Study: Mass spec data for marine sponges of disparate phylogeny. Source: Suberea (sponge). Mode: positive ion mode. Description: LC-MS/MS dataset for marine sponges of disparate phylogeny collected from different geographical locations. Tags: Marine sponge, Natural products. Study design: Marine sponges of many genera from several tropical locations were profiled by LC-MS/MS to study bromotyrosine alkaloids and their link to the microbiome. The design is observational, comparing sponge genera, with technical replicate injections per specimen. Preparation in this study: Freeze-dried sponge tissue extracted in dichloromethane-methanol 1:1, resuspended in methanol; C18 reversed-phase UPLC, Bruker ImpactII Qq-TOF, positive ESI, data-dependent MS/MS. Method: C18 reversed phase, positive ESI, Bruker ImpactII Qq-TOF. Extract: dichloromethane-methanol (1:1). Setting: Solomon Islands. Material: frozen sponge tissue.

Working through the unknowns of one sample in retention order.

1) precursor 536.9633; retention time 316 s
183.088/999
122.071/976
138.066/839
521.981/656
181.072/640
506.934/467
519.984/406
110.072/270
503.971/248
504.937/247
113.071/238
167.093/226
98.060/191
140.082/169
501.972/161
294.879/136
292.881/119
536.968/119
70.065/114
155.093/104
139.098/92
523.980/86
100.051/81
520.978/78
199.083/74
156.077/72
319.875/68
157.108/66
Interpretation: Precursor loses CH4O to 504.937. Low-mass fragments fit 157.108 C6H13N4O+, 155.093 C6H11N4O+, 138.066 C6H8N3O+, 113.071 C5H9N2O+, 100.051 C3H6N3O+, 98.060 C5H8NO+, 70.065 C4H8N+. No formula scored well. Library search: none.

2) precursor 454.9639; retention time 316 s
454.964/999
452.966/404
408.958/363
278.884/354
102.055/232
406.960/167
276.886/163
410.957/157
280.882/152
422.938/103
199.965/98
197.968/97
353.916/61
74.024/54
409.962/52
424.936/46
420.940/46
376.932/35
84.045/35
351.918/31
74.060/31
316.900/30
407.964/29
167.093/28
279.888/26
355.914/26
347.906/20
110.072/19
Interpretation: Reads as inorganic or metal-containing ion. (p = 0.80)

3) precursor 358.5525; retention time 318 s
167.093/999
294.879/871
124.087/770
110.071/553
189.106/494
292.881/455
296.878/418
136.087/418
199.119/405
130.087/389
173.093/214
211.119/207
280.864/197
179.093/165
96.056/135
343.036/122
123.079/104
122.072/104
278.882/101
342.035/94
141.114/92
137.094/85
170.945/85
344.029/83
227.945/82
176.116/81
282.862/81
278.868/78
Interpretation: Low-mass fragments fit 136.087 C7H10N3+, 124.087 C6H10N3+, 96.056 C4H6N3+. No formula scored well. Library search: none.

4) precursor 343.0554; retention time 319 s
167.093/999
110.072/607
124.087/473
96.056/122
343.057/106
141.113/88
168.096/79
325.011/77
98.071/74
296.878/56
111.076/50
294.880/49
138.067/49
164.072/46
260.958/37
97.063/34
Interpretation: Low-mass fragments fit 141.113 C6H13N4+, 124.087 C6H10N3+, 98.071 C4H8N3+. No formula scored well. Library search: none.

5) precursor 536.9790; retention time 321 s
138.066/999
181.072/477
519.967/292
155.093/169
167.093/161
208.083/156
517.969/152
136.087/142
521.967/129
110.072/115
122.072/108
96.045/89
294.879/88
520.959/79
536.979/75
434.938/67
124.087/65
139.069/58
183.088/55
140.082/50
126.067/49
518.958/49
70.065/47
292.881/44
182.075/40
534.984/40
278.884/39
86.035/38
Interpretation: Low-mass fragments fit 155.093 C6H11N4O+, 124.087 C6H10N3+, 96.045 C5H6NO+. No formula scored well. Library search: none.

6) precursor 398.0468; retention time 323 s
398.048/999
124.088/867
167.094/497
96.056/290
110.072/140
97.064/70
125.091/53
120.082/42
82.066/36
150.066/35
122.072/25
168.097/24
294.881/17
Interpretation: No formula scored well. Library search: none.

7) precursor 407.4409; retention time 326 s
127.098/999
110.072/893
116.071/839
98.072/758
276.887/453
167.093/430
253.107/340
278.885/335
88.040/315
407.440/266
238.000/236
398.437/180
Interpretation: Low-mass fragments fit 116.071 C5H10NO2+, 88.040 C3H6NO2+. No formula scored well. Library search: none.

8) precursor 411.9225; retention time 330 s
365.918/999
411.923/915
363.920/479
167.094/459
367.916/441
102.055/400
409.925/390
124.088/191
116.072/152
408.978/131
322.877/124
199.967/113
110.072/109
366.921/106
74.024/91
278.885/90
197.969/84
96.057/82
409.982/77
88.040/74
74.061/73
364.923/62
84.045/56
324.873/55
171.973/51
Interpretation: Reads as inorganic or metal-containing ion. (p = 0.80)
